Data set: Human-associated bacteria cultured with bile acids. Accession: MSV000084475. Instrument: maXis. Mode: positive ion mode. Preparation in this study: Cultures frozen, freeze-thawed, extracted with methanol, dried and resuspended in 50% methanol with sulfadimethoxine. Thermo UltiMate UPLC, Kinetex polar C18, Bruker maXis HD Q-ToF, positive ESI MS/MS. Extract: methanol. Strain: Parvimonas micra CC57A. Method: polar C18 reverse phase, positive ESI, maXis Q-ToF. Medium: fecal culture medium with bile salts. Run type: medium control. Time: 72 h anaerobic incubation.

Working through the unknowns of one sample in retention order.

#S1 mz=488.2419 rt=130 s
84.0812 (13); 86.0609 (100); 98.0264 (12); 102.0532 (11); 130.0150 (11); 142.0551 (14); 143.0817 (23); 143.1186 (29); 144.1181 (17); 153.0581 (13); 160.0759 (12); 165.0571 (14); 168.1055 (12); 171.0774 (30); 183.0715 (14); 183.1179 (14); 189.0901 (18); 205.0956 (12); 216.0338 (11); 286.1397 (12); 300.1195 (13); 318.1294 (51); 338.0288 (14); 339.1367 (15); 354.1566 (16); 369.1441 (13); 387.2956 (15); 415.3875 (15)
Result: Low-mass fragments fit 143.1186 C7H15N2O+, 86.0609 C4H8NO+, 84.0812 C5H10N+. No formula scored well. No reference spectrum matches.

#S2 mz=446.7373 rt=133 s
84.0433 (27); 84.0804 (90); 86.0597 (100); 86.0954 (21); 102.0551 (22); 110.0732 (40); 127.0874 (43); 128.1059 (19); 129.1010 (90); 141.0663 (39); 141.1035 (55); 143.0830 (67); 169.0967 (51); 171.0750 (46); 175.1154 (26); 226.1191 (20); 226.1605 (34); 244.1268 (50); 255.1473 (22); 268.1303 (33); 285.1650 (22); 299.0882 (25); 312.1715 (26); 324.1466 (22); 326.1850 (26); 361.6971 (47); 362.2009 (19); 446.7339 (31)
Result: Low-mass fragments fit 127.0874 C6H11N2O+, 86.0597 C4H8NO+, 84.0804 C5H10N+. Commonly read as 84.0804 (lysine or pipecolate immonium), though other structures fit. No formula scored well. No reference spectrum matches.

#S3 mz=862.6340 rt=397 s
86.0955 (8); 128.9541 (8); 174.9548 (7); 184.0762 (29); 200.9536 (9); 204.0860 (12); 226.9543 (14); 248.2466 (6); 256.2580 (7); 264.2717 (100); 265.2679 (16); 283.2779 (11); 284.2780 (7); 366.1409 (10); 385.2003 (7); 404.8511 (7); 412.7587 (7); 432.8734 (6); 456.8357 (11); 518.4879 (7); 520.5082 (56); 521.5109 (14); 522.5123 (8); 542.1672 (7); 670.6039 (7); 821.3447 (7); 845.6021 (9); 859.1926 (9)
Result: Main product ions: 520.5082 C34H66NO2+, 184.0762 C12H10NO+. Ion formula probably C50H89NO8P+. Some main peaks are unassigned, so the spectrum may be mixed.

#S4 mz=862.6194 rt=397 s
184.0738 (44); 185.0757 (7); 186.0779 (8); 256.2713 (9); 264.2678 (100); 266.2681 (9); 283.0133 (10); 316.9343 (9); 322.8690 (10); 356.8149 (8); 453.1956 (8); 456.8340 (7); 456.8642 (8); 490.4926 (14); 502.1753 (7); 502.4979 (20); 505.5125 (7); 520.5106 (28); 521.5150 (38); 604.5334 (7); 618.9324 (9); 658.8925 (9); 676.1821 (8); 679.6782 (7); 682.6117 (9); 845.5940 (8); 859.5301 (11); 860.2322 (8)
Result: No formula scored well. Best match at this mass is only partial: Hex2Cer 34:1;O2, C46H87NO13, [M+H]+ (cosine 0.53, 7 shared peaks).

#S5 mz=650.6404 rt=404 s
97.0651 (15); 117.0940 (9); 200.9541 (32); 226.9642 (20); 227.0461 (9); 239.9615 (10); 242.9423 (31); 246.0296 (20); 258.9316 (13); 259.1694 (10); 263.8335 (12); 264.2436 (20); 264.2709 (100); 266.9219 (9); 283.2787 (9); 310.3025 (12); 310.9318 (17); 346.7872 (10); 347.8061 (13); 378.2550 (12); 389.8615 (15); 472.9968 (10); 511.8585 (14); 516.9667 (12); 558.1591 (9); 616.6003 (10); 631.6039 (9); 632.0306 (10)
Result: Ion formula probably C42H84NO3+. This scan alone may not settle the call.
